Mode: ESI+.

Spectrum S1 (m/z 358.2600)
• 55.0185:25 (C3H3O+)
• 71.0860:29 (C5H11+)
• 81.0700:28 (C6H9+)
• 95.0857:29 (C7H11+)
• 102.0552:67 (C4H8NO2+)
• 105.0703:23 (C8H9+)
• 131.0858:25 (C10H11+)
• 158.1179:42 (C8H16NO2+)
• 172.0607:100 (C7H10NO4+)
• 228.1234:40 (C11H18NO4+)
Assignment: Ion C19H36NO5+, likely [M+H]+ of C19H35NO5; structure open. A better scan would help confirm this. (p = 0.82). tR 6.8 min.

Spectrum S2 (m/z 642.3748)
• 67.0547:7 (C5H7+)
• 81.0338:34 (C5H5O+)
• 86.0967:65 (C5H12N+)
• 146.9821:62 (C2H5NaO4P+)
• 184.0734:31
• 459.3088:100
• 460.3141:8
• 501.3598:29
• 583.3016:29 (C28H49NaO9P+ loss of C3H9N)
• 642.3712:8 (precursor)
Assignment: Ion formula probably C31H58NNaO9P+. Class: Glycerophospholipids. (p = 0.77). tR 6.8 min.

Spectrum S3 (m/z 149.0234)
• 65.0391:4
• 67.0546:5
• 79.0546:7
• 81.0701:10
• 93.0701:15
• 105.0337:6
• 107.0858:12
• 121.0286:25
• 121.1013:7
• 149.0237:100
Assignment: The ion is C8H5O3+. tR 6.8 min.

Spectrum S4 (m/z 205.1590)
• 79.0545:16 (C6H7+)
• 91.0543:21 (C7H7+)
• 93.0700:18 (C7H9+)
• 113.9639:100
• 117.0698:11 (C9H9+ loss of C5H12O)
• 131.0859:32 (C10H11+ loss of C4H10O)
• 131.9745:33
• 145.1014:20 (C11H13+ loss of C3H8O)
• 149.0234:12
• 205.1591:96 (precursor)
Assignment: The ion is C14H21O+. (p = 1.00). tR 6.8 min.

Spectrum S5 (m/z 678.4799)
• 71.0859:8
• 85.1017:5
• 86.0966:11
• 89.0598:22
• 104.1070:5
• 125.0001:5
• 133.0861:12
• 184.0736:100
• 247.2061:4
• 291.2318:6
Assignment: Low-mass fragments fit 133.0861 C6H13O3+, 104.1070 C5H14NO+, 89.0598 C4H9O2+, 86.0966 C5H12N+, 85.1017 C6H13+, 71.0859 C5H11+. tR 6.8 min.

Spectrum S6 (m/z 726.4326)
• 71.0861:4 (C5H11+)
• 86.0966:67 (C5H12N+)
• 104.1069:47 (C5H14NO+)
• 146.9821:6 (C2H5NaO4P+)
• 184.0735:100
• 496.3192:4
• 543.3679:35
• 544.3745:5 (C27H56NNaO6P+)
• 588.8076:4
• 667.3588:14 (C33H57NaO10P+ loss of C3H9N)
Assignment: Ion formula probably C36H66NNaO10P+. (p = 0.79). tR 6.8 min.

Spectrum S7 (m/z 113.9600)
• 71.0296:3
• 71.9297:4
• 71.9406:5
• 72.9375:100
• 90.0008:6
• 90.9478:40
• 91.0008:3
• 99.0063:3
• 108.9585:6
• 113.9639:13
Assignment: Likely inorganic or metal-containing ion. (p = 0.80). tR 6.9 min.

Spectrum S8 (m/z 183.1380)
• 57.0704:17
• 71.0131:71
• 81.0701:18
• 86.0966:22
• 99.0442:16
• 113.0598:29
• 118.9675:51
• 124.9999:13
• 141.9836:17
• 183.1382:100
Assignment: Low-mass fragments fit 113.0598 C6H9O2+, 99.0442 C5H7O2+, 81.0701 C6H9+, 71.0131 C3H3O2+, 57.0704 C4H9+. tR 6.9 min.

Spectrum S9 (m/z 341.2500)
• 81.0702:33 (C6H9+)
• 95.0859:32 (C7H11+)
• 117.0697:26 (C9H9+)
• 129.0701:32 (C10H9+)
• 143.0859:38 (C11H11+)
• 157.1018:36 (C12H13+)
• 171.1176:37 (C13H15+)
• 199.1485:30 (C15H19+)
• 309.2206:28 (C22H29O+ loss of CH4O)
• 341.2498:100 (precursor)
Assignment: Ion formula probably C23H33O2+. (p = 0.80). tR 6.9 min.

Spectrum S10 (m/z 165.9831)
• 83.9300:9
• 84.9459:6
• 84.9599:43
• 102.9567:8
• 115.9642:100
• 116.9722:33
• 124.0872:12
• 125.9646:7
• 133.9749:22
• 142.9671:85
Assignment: Likely inorganic or metal-containing ion. (p = 0.80). tR 6.9 min.

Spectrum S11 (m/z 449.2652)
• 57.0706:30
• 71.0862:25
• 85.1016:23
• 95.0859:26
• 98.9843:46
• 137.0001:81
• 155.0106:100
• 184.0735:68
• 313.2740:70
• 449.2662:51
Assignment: Low-mass fragments fit 95.0859 C7H11+, 85.1016 C6H13+, 71.0862 C5H11+, 57.0706 C4H9+. tR 6.9 min.

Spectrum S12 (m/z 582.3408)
• 57.0704:23 (C4H9+)
• 71.0859:22 (C5H11+)
• 85.1014:16 (C6H13+)
• 95.0857:17 (C7H11+)
• 101.0235:23 (C4H5O3+)
• 142.0266:50 (C2H9NO4P+)
• 175.0603:30 (C7H11O5+)
• 341.3055:42 (C21H41O3+)
• 441.3214:100 (C25H45O6+)
• 442.3241:14
Assignment: Tentatively the lipid PE 22:1;O2 (C27H52NO10P, [M+H]+). (p = 0.89). tR 6.9 min.

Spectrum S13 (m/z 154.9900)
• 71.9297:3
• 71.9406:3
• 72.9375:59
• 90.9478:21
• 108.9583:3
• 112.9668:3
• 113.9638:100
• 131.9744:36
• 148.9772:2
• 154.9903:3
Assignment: Likely inorganic or metal-containing ion. (p = 0.80). tR 6.9 min.

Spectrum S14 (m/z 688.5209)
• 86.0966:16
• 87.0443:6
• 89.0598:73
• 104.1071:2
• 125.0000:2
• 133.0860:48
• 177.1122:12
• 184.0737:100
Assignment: Low-mass fragments fit 133.0860 C6H13O3+, 89.0598 C4H9O2+, 87.0443 C4H7O2+, 86.0966 C5H12N+. tR 6.9 min.

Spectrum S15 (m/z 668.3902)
• 86.0966:86 (C5H12N+)
• 104.1072:3
• 109.0653:11 (C7H9O+)
• 146.9819:48 (C2H5NaO4P+)
• 184.0736:74
• 189.0523:4
• 485.3249:100
• 485.3918:5
• 486.3309:12
• 609.3148:41 (C30H51NaO9P+ loss of C3H9N)
Assignment: Ion formula probably C33H60NNaO9P+. tR 6.9 min.

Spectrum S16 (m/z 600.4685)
• 87.0443:6 (C4H7O2+)
• 89.0599:100 (C4H9O2+)
• 133.0861:62 (C6H13O3+)
• 134.0896:2
• 177.1123:17 (C8H17O4+)
• 221.1389:2
• 415.2538:11 (C18H39O10+)
Assignment: [M+NH4]+ of C30H62O10; probably Polidocanol, CCCCCCCCCCCCOCCOCCOCCOCCOCCOCCOCCOCCOCCO or a near isomer. Class: Organooxygen compounds. (p = 0.86). tR 6.9 min.
Possible structures for C30H62O10 [M+NH4]+ (probability): Polidocanol, CCCCCCCCCCCCOCCOCCOCCOCCOCCOCCOCCOCCOCCO (0.86) | none of these (0.14)

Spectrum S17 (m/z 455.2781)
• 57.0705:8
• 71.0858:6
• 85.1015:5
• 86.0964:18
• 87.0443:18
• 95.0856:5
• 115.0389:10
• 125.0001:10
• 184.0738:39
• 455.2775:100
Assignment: Low-mass fragments fit 115.0389 C5H7O3+, 95.0856 C7H11+, 87.0443 C4H7O2+, 86.0964 C5H12N+, 85.1015 C6H13+, 71.0858 C5H11+, 57.0705 C4H9+. tR 7.0 min.

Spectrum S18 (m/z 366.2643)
• 71.0859:39 (C5H11+)
• 99.0805:23 (C6H11O+)
• 151.1121:43 (C10H15O+)
• 177.1278:21 (C12H17O+)
• 226.1808:29 (C13H24NO2+)
• 292.2276:27 (C18H30NO2+ loss of C3H6O2)
• 306.2429:52 (C19H32NO2+ loss of C2H4O2)
• 307.2256:80
• 324.2528:33 (C19H34NO3+ loss of C2H2O)
• 366.2646:100 (precursor)
Assignment: The ion is C21H36NO4+. (p = 0.99). tR 7.0 min.

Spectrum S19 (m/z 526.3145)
• 57.0705:15 (C4H9+)
• 86.0966:22 (C5H12N+)
• 88.0395:30 (C3H6NO2+)
• 104.1071:81 (C5H14NO+)
• 105.1105:21
• 106.0499:16 (C3H8NO3+)
• 155.0109:15 (C3H8O5P+)
• 184.0737:100 (C5H15NO4P+)
• 185.0771:26
• 341.3055:56 (C21H41O3+)
Assignment: Tentatively the lipid LPS 18:0 (C24H48NO9P, [M+H]+). (p = 0.90). tR 7.0 min.

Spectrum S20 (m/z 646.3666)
• 60.0814:3
• 86.0966:56 (C5H12N+)
• 104.1071:7 (C5H14NO+)
• 125.0001:6
• 146.9820:44 (C2H5NaO4P+)
• 184.0736:100
• 463.3027:37 (C25H44NaO6+)
• 469.2708:3
• 587.2999:22
• 646.3719:8 (precursor)
Assignment: Ion formula probably C30H58NNaO10P+. (p = 0.65). tR 7.0 min.

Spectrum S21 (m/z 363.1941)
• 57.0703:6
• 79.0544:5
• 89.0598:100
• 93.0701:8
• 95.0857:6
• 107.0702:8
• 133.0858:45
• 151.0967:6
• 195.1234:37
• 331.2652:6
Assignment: Low-mass fragments fit 107.0702 C4H11O3+, 95.0857 C7H11+, 93.0701 C7H9+, 89.0598 C4H9O2+, 79.0544 C6H7+, 57.0703 C4H9+. Candidate ion formulas, none certain: C17H32O6P+ (86% of fragment height). tR 7.0 min.

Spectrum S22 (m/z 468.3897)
• 57.0705:2
• 87.0442:2
• 89.0598:100
• 133.0860:59
• 177.1123:17
• 195.1229:4 (C8H19O5+)
• 239.1484:3
• 283.1751:40 (C12H27O7+)
• 284.1795:3
Assignment: Ion C24H54NO7+, likely [M+NH4]+ of C24H50O7; structure open. Class: Organooxygen compounds. (p = 0.90). tR 7.0 min.
Possible structures for C24H50O7 [M+NH4]+ (probability): Hexaethylene glycol monododecyl ether, CCCCCCCCCCCCOCCOCCOCCOCCOCCOCCO (0.15) | CCCCCCCCCCC(C)OCCOCCOCCOCCOCCOCCO (in silico) (0.05) | CCCCCCCC(CCCC)OCCOCCOCCOCCOCCOCCO (0.04) | none of these (0.76)

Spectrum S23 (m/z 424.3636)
• 57.0704:2
• 89.0599:100
• 133.0860:64
• 151.0966:6 (C6H15O4+)
• 177.1121:9
• 184.0742:3
• 195.1230:4 (C8H19O5+)
• 239.1492:59 (C10H23O6+)
• 240.1534:3
Assignment: [M+NH4]+ of C22H46O6; probably Laureth-5, CCCCCCCCCCCCOCCOCCOCCOCCOCCO or a near isomer. (p = 0.78). tR 7.0 min.
Possible structures for C22H46O6 [M+NH4]+ (probability): Laureth-5, CCCCCCCCCCCCOCCOCCOCCOCCOCCO (0.49) | CCCCCCCCCCC(C)OCCOCCOCCOCCOCCO (0.17) | CCCCCCCCCC(CC)OCCOCCOCCOCCOCCO (0.09) | CCCCCCCC(CCCC)OCCOCCOCCOCCOCCO (0.04) | none of these (0.21)

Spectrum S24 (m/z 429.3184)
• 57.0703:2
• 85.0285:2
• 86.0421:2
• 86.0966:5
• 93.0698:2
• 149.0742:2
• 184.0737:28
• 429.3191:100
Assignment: Low-mass fragments fit 93.0698 C7H9+, 86.0966 C5H12N+, 85.0285 C4H5O2+, 57.0703 C4H9+. tR 7.0 min.

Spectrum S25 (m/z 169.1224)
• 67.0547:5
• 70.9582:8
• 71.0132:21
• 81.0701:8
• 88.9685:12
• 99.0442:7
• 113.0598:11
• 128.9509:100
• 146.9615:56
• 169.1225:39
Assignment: Ion C10H17O2+, likely [M+H]+ of C10H16O2; structure open. Much of the strong signal is not assigned to this ion. tR 7.0 min.

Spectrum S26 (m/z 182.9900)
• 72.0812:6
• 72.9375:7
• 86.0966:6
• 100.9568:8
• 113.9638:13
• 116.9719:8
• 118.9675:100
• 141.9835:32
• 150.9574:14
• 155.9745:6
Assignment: Likely inorganic or metal-containing ion. (p = 0.80). tR 7.0 min.

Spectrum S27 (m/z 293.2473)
• 67.0546:69 (C5H7+)
• 81.0701:100 (C6H9+)
• 93.0700:13 (C7H9+)
• 95.0856:92 (C7H11+)
• 107.0857:12 (C8H11+)
• 109.1013:44 (C8H13+)
• 121.1013:15 (C9H13+)
• 123.1169:28 (C9H15+)
• 137.1326:14 (C10H17+)
• 293.2468:19 (precursor)
Assignment: Tentatively the lipid FA 18:3 methyl ester (C19H32O2, [M+H]+). (p = 0.59). tR 7.1 min.

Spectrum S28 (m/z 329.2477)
• 71.0860:40 (C5H11+)
• 81.0701:48 (C6H9+)
• 83.0858:33 (C6H11+)
• 93.0700:35 (C7H9+)
• 95.0858:37 (C7H11+)
• 117.0703:38 (C9H9+)
• 121.1010:40 (C9H13+)
• 131.0858:52 (C10H11+)
• 135.1167:31 (C10H15+)
• 329.2472:100 (precursor)
Assignment: The ion is C22H33O2+. A better scan would help confirm this. (p = 0.97). tR 7.1 min.

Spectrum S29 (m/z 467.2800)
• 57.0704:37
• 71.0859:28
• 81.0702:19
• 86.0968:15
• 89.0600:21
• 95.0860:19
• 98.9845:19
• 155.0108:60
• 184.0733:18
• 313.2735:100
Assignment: Low-mass fragments fit 95.0860 C7H11+, 89.0600 C4H9O2+, 86.0968 C5H12N+, 81.0702 C6H9+, 71.0859 C5H11+, 57.0704 C4H9+. tR 7.1 min.

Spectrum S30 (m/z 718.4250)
• 71.0733:5
• 86.0966:80 (C5H12N+)
• 146.9816:16 (C2H5NaO4P+)
• 184.0736:100
• 195.0636:12 (C8H12NaO4+)
• 341.3067:22 (C21H41O3+)
• 535.3614:71 (C29H52NaO7+)
• 536.3638:13
• 659.3534:26 (C31H57NaO11P+ loss of C3H9N)
• 718.4233:11 (precursor)
Assignment: Ion formula probably C34H66NNaO11P+. (p = 0.84). tR 7.1 min.

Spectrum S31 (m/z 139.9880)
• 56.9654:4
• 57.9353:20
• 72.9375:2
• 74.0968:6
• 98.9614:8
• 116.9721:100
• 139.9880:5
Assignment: Likely inorganic or metal-containing ion. A better scan would help confirm this. (p = 0.78). tR 7.1 min.

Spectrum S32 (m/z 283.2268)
• 81.0702:37 (C6H9+)
• 85.1014:84 (C6H13+)
• 95.0856:38 (C7H11+)
• 109.1014:22 (C8H13+)
• 113.0963:100 (C7H13O+)
• 121.1014:42 (C9H13+)
• 125.0962:25 (C8H13O+)
• 141.1276:25 (C9H17O+)
• 155.1069:84 (C9H15O2+)
• 251.2009:38 (C16H27O2+ loss of CH4O)
Assignment: Tentatively the lipid FA 16:2;O methyl ester (C17H30O3, [M+H]+). (p = 0.60). tR 7.1 min.

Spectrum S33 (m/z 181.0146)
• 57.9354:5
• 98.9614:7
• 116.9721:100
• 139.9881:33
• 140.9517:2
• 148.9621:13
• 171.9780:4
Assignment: Likely inorganic or metal-containing ion. (p = 0.80). tR 7.1 min.

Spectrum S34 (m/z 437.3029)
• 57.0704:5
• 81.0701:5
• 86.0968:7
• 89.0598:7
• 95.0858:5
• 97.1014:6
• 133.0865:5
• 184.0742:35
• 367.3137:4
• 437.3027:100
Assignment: Low-mass fragments fit 133.0865 C6H13O3+, 97.1014 C7H13+, 95.0858 C7H11+, 89.0598 C4H9O2+, 86.0968 C5H12N+, 81.0701 C6H9+, 57.0704 C4H9+. tR 7.1 min.

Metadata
Organism: Mus musculus
Mass spectrometer: Q Exactive
Preparation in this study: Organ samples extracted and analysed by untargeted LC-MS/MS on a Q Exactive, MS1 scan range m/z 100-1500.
Sample metadata: sex: female; material: heart
Study: ABX 3D Mouse Plates 22-28
